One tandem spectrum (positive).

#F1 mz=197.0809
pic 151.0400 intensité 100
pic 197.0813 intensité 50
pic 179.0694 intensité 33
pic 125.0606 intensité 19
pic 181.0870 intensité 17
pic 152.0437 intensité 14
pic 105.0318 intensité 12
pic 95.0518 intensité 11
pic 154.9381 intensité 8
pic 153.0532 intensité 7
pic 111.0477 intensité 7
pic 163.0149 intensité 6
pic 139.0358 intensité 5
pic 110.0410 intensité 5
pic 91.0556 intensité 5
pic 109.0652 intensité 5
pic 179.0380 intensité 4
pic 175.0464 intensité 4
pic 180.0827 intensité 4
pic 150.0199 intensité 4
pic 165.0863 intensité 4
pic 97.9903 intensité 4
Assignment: Ion formula C10H13O4+; adduct and structure open. A better scan would help confirm this. Elutes at 2.0 min.

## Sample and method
Organism or sample type: Homo sapiens
Instrument: maXis
Preparation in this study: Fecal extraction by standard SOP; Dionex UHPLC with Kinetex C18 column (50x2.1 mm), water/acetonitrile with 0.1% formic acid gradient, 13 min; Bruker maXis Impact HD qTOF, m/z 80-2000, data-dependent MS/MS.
Material: feces
Title: Danone fermentation study
Tags: fecal, fermentation, fermented foods
Repository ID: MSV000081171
